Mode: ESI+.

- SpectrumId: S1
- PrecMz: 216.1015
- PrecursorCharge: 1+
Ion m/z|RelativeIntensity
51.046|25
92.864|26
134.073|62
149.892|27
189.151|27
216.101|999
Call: Best ion formula, uncertain: C13H14NO2+. Observed at 349 s.

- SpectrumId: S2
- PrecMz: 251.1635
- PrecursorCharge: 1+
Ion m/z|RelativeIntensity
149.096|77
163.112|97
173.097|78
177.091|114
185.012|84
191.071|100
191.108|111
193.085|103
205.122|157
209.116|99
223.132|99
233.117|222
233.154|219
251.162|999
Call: Ion C15H23O3+, likely [M+H]+ of C15H22O3; structure open. Observed at 157 s.
Peaks: 251.162 C15H23O3+ precursor | 233.154 C15H21O2+ loss of H2O | 223.132 C13H19O3+ loss of C2H4 | 209.116 C12H17O3+ loss of C3H6 | 205.122 C13H17O2+ loss of C2H6O | 193.085 C11H13O3+ loss of C4H10 | 177.091 C11H13O2+ loss of C4H10O | 173.097 C12H13O+ loss of C3H10O2 | 163.112 C11H15O+ loss of C4H8O2 | 149.096 C10H13O+

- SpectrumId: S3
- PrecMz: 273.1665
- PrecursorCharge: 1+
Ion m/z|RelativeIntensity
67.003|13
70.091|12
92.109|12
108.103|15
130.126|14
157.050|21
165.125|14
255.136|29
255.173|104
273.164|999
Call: Best ion formula, uncertain: C12H26NaO5+. This ion alone may not settle the call. Observed at 168 s.

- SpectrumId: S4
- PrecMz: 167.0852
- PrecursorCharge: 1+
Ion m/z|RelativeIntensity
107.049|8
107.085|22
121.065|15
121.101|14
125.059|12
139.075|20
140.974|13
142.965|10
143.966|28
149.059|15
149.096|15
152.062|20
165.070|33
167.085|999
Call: No formula scored well. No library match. Observed at 571 s.

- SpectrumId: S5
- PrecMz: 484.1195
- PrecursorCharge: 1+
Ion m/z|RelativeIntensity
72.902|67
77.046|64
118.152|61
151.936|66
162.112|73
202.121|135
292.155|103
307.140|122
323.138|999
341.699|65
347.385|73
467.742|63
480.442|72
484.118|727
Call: Candidate ion formulas, none certain: C20H26N3O7S2+ 0.09. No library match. Observed at 425 s.

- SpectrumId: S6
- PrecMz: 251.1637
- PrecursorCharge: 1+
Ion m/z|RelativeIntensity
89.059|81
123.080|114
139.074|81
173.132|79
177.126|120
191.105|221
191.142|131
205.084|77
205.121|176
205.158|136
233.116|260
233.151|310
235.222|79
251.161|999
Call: Losses from the precursor: H2O to 233.151, CH2O2 to 205.158, C2H6O to 205.121, C2H4O2 to 191.142. By mass alone: 173.132 C13H17+, 89.059 C4H9O2+. Commonly read as 89.059 (polyethylene glycol unit), though other structures fit. No formula scored well. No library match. Observed at 181 s.

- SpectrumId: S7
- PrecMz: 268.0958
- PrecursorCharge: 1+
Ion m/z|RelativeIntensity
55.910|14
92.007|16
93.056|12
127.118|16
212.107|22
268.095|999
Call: Best ion formula, uncertain: C16H14NO3+. Observed at 614 s.

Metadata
MS platform: LTQ Orbitrap Elite
Run type: pooled QC
Data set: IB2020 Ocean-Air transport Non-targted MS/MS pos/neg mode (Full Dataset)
